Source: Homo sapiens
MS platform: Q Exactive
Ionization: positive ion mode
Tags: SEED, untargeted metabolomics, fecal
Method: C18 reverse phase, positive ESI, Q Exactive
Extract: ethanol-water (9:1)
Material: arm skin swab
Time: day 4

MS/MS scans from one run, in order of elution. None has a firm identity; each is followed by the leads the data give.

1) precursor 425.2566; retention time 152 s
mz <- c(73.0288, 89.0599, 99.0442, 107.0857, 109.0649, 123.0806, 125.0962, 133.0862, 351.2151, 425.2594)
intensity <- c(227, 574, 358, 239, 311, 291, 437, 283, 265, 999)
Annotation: Fragments with one fitting formula: 133.0862 C6H13O3+, 107.0857 C8H11+, 89.0599 C4H9O2+, 73.0288 C3H5O2+. Often a marker: 133.0862 (polyethylene glycol unit), 89.0599 (polyethylene glycol unit); isomers are possible.

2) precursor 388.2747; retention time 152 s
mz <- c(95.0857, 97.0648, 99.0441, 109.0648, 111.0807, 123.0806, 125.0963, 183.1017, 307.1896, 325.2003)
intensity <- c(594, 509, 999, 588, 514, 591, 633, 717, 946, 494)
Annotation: Fragments with one fitting formula: 95.0857 C7H11+.

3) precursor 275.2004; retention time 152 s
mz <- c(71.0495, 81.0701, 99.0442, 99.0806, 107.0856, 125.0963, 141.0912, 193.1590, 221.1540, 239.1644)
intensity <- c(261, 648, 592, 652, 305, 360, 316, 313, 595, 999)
annotation <- c("C4H7O+", "C6H9+", "C5H7O2+", "C6H11O+", "C8H11+", "C8H13O+", "C8H13O2+", "C13H21O+ (loss of C5H6O)", "C14H21O2+ (loss of C4H6)", NA)
Annotation: Composition C18H27O2+; not identified further.

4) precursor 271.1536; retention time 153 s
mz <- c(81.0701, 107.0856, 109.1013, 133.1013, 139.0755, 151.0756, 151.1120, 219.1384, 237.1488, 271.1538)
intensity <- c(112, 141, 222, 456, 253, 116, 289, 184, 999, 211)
annotation <- c("C6H9+", "C8H11+", "C8H13+", "C10H13+", "C8H11O2+", "C9H11O2+", "C10H15O+", NA, NA, "precursor")
Annotation: Tentative composition C14H23O5+. This scan alone may not settle the call.

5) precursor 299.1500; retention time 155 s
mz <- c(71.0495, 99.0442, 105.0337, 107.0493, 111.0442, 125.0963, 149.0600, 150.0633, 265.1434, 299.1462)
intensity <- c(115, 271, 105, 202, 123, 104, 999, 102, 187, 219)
annotation <- c("C4H7O+", "C5H7O2+", "C7H5O+", "C7H7O+", "C6H7O2+", "C8H13O+", "C9H9O2+", NA, NA, "precursor")
Annotation: Likely formula C15H22O6 ([M+H]+, ion C15H23O6+).
Candidates for C15H22O6 [M+H]+, with the chance of each: 2-[2-[2-(2-hydroxyethoxy)ethoxy]ethoxy]ethyl benzoate, O=C(OCCOCCOCCOCCO)c1ccccc1 (49%); O=C(c1ccccc1)C(O)COCCOCCOCCO (4%); something else (47%)

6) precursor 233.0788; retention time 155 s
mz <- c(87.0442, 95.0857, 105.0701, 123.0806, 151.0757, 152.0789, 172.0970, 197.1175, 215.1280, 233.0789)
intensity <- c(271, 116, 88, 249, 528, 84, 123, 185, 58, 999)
annotation <- c("C4H7O2+", "C7H11+", "C8H9+", "C8H11O+", "C9H11O2+ (loss of C2H3NaO2)", NA, NA, NA, NA, "precursor")
Annotation: Likely formula C11H14O4 ([M+Na]+, ion C11H14NaO4+).
Candidates for C11H14O4 [M+Na]+, with the chance of each: COc1ccc(CCC(=O)O)cc1OC (14%); something else (86%)

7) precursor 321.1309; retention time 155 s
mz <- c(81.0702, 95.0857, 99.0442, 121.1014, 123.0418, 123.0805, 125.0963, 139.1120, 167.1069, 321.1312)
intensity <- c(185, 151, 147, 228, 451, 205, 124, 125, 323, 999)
annotation <- c("C6H9+", "C7H11+", "C5H7O2+", "C9H13+", "C5H8NaO2+", "C8H11O+", "C8H13O+", "C9H15O+", "C10H15O2+", "precursor")
Annotation: Likely formula C15H22O6 ([M+Na]+, ion C15H22NaO6+).

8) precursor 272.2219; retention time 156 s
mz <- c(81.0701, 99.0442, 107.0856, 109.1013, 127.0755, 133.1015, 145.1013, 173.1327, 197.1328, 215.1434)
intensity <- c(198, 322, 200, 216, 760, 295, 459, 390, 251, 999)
annotation <- c("C6H9+", "C5H7O2+", "C8H11+", "C8H13+", "C7H11O2+", "C10H13+", "C11H13+", "C13H17+ (loss of C2H13NO3)", NA, NA)
Annotation: Tentative composition C15H30NO3+.

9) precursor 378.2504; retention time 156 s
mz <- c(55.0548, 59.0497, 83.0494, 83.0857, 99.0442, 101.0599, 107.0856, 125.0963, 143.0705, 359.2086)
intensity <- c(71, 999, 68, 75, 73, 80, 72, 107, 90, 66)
annotation <- c("C4H7+", "C3H7O+", "C5H7O+", "C6H11+", "C5H7O2+", "C5H9O2+", "C8H11+", "C8H13O+", "C7H11O3+", NA)
Annotation: Likely formula C18H32O7 ([M+NH4]+, ion C18H36NO7+).

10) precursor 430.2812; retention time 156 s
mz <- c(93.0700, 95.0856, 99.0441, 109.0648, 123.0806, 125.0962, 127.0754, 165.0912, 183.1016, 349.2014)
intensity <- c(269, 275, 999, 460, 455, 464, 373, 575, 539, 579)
annotation <- c("C7H9+", "C7H11+", "C5H7O2+", "C7H9O+", "C8H11O+", "C8H13O+", "C7H11O2+", "C10H13O2+", "C10H15O3+", "C20H29O5+ (loss of C2H11NO2)")
Annotation: Likely formula C22H36O7 ([M+NH4]+, ion C22H40NO7+). This scan alone may not settle the call.

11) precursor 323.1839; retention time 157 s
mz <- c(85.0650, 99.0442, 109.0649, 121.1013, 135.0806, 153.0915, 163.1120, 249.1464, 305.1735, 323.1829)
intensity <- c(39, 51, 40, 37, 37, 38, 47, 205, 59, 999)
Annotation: Mass differences fit H2O to 305.1735. Fragments with one fitting formula: 121.1013 C9H13+, 85.0650 C5H9O+. Tentative formulas, best first: C16H28NaO5+, score 0.22.

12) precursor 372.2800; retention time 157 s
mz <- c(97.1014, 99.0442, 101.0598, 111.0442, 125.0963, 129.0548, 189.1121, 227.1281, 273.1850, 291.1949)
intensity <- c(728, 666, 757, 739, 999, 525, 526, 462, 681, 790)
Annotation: Fragments with one fitting formula: 97.1014 C7H13+.

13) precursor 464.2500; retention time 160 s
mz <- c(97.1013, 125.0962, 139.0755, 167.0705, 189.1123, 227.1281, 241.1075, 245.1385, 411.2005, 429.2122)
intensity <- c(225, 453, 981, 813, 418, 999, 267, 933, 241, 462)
annotation <- c("C7H13+", "C8H13O+", "C8H11O2+", "C9H11O3+", "C9H17O4+", "C12H19O4+", "C12H17O5+", "C12H21O5+", "C21H31O8+ (loss of 2 H2O + NH3)", "C21H33O9+ (loss of H2O + NH3)")
Annotation: Tentative composition C21H38NO10+.

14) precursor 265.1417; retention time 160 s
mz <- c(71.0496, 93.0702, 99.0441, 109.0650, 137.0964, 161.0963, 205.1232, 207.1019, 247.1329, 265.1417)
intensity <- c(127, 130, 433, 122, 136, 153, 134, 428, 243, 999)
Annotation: Fragments with one fitting formula: 137.0964 C9H13O+, 93.0702 C7H9+, 71.0496 C4H7O+. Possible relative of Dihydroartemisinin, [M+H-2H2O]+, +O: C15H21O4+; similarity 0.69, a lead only.

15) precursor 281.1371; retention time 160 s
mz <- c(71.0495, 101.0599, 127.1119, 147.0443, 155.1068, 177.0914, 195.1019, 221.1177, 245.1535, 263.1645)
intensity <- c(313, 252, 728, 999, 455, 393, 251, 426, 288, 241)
annotation <- c("C4H7O+", "C5H9O2+", "C8H15O+", "C9H7O2+", "C9H15O2+", "C11H13O2+", "C11H15O3+ (loss of C4H6O2)", "C13H17O3+ (loss of C2H4O2)", NA, NA)
Annotation: Likely formula C15H20O5 ([M+H]+, ion C15H21O5+).
Candidates for C15H20O5 [M+H]+, with the chance of each: Phaseic acid, CC(C=CC1(O)C2(C)COC1(C)CC(=O)C2)=CC(=O)O (31%); something else (69%)

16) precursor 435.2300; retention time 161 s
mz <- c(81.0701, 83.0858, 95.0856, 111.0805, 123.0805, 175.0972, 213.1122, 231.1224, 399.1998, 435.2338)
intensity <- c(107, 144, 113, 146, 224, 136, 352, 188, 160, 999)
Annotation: Fragments with one fitting formula: 95.0856 C7H11+, 83.0858 C6H11+, 81.0701 C6H9+. Tentative formulas, best first: C24H36O5P+, score 0.14.

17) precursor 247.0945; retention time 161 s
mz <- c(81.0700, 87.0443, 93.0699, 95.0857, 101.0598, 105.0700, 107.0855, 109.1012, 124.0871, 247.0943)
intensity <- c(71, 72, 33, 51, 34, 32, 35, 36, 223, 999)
annotation <- c("C6H9+", "C4H7O2+", "C7H9+", "C7H11+", "C5H9O2+", "C8H9+", "C8H11+", "C8H13+", NA, "precursor")
Annotation: Tentative composition C12H16NaO4+.

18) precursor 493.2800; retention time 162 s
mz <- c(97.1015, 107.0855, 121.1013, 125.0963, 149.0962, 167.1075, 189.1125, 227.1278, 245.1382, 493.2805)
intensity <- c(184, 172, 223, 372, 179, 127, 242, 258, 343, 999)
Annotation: Tentative formulas, best first: C27H41O8+, score 0.72. Assuming C27H41O8+: main product ions: 245.1382 C12H21O5+, 227.1278 C12H19O4+, 189.1125 C9H17O4+, 167.1075 C10H15O2+, 149.0962 C10H13O+, 125.0963 C8H13O+, 121.1013 C9H13+, 107.0855 C8H11+, 97.1015 C7H13+.

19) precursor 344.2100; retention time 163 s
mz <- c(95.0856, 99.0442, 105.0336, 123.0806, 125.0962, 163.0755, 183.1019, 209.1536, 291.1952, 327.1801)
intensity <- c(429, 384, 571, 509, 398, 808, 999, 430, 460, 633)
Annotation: Fragments with one fitting formula: 95.0856 C7H11+.

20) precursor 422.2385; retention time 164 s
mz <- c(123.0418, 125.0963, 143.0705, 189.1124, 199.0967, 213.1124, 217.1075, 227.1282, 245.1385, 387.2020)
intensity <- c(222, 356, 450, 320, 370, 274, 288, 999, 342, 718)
annotation <- c(NA, "C8H13O+", "C7H11O3+", "C9H17O4+", "C10H15O4+", "C11H17O4+", "C10H17O5+", "C12H19O4+", "C12H21O5+", "C19H31O8+ (loss of H2O + NH3)")
Annotation: Tentative composition C19H36NO9+.

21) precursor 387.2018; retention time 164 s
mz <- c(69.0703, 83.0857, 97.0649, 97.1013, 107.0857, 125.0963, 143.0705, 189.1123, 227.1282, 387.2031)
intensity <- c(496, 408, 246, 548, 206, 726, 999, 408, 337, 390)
annotation <- c("C5H9+", "C6H11+", "C6H9O+", "C7H13+", "C8H11+", "C8H13O+", "C7H11O3+", "C9H17O4+", "C12H19O4+", "precursor")
Annotation: Likely formula C19H30O8 ([M+H]+, ion C19H31O8+).

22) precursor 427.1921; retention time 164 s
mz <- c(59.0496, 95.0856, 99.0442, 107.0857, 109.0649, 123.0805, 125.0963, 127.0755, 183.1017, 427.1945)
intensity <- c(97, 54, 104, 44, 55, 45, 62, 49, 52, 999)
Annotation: Fragments with one fitting formula: 107.0857 C8H11+, 95.0856 C7H11+, 59.0496 C3H7O+. Tentative formulas, best first: C16H31N2O11+, score 0.32.

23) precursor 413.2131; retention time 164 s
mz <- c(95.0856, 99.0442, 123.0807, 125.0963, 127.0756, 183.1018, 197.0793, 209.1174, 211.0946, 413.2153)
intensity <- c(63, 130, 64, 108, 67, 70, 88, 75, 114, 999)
annotation <- c("C7H11+", "C5H7O2+", "C8H11O+", "C8H13O+", "C7H11O2+", "C10H15O3+", "C8H14NaO4+", "C12H17O3+", "C9H16NaO4+", "precursor")
Annotation: Tentative composition C19H34NaO8+. Another ion of the same compound would help confirm this.

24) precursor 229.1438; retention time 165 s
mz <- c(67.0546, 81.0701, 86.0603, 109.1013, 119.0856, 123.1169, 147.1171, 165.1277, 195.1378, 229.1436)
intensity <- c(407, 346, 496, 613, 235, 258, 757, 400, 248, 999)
annotation <- c("C5H7+", "C6H9+", NA, "C8H13+", "C9H11+", "C9H15+", "C11H15+ (loss of CH6O4)", "C11H17O+ (loss of CH2O2 + H2O)", NA, "precursor")
Annotation: Tentatively the lipid FA 12:2;O2 (C12H20O4, [M+H]+).

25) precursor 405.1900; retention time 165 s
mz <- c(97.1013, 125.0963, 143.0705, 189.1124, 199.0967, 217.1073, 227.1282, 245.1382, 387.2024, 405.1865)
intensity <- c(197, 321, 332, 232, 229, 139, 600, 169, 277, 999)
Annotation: Tentative formulas, best first: C22H29O7+, score 0.51. If right, neutral C22H28O7, [M+H]+. Assuming C22H29O7+: peaks explained: 245.1382 C12H21O5+, 227.1282 C12H19O4+, 217.1073 C10H17O5+, 199.0967 C10H15O4+, 189.1124 C9H17O4+, 143.0705 C7H11O3+, 125.0963 C8H13O+, 97.1013 C7H13+.

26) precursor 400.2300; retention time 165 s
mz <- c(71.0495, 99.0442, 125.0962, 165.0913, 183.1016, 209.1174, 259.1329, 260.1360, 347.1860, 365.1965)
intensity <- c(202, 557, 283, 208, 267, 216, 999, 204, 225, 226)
annotation <- c("C4H7O+", "C5H7O2+", "C8H13O+", "C10H13O2+", "C10H15O3+", "C12H17O3+", NA, NA, "C20H27O5+ (loss of 2 H2O + NH3)", "C20H29O6+ (loss of H2O + NH3)")
Annotation: Likely formula C20H30O7 ([M+NH4]+, ion C20H34NO7+).

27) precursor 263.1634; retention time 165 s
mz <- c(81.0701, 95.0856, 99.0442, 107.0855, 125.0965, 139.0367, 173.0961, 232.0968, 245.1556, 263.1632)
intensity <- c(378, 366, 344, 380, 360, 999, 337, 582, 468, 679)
annotation <- c("C6H9+", "C7H11+", "C5H7O2+", "C8H11+", "C8H13O+", NA, "C12H13O+ (loss of C4H10O2)", NA, NA, "precursor")
Annotation: Composition C16H23O3+; not identified further.

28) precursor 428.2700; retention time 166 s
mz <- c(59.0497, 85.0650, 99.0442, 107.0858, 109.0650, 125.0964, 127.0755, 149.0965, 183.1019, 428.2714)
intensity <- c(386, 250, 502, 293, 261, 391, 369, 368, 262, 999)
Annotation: Fragments with one fitting formula: 149.0965 C10H13O+, 107.0858 C8H11+, 59.0497 C3H7O+.

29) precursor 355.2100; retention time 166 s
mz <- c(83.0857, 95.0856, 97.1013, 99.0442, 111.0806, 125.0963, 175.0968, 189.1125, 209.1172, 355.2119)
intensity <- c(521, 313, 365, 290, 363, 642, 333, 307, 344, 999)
annotation <- c("C6H11+", "C7H11+", "C7H13+", "C5H7O2+", "C7H11O+", "C8H13O+", "C8H15O4+", "C9H17O4+", "C12H17O3+", "precursor")
Annotation: Tentative composition C19H31O6+.

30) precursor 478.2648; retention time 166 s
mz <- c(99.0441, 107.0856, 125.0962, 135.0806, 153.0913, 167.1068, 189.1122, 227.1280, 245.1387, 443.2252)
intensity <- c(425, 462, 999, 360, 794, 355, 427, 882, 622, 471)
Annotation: Tentative formulas, best first: C22H40NO10+, score 0.67; C26H40NO5S+, score 0.10. If right, neutral C22H36O10, [M+NH4]+. Assuming C22H40NO10+: main product ions: 245.1387 C12H21O5+, 227.1280 C12H19O4+, 189.1122 C9H17O4+, 167.1068 C10H15O2+, 153.0913 C9H13O2+, 135.0806 C9H11O+, 125.0962 C8H13O+, 107.0856 C8H11+, 99.0441 C5H7O2+.

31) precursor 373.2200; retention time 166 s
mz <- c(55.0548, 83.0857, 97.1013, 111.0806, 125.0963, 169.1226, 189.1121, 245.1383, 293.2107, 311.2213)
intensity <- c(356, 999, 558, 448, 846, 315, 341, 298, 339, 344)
annotation <- c("C4H7+", "C6H11+", "C7H13+", "C7H11O+", "C8H13O+", "C10H17O2+", "C9H17O4+", "C12H21O5+", "C18H29O3+ (loss of CH4O4)", "C18H31O4+ (loss of CH2O3)")
Annotation: Likely formula C19H32O7 ([M+H]+, ion C19H33O7+).

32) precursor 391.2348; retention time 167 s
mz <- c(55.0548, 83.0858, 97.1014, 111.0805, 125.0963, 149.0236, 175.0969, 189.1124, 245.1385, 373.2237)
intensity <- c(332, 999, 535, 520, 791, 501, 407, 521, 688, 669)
annotation <- c("C4H7+", "C6H11+", "C7H13+", "C7H11O+", "C8H13O+", "C8H5O3+", "C8H15O4+", "C9H17O4+", "C12H21O5+", "C19H33O7+ (loss of H2O)")
Annotation: Tentative composition C19H35O8+.

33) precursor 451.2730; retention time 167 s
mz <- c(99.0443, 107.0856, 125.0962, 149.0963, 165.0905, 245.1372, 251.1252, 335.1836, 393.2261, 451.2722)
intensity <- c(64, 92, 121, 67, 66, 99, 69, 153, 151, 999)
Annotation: Fragments with one fitting formula: 107.0856 C8H11+.

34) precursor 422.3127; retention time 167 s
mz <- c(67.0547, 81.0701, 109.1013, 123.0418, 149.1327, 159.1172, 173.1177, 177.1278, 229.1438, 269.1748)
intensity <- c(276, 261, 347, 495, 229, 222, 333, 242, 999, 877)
annotation <- c("C5H7+", "C6H9+", "C8H13+", NA, "C11H17+", "C12H15+", "C9H17O3+", "C12H17O+", "C12H21O4+", NA)
Annotation: Likely the lipid MG 18:1;O3 (C21H40O7, [M+NH4]+).
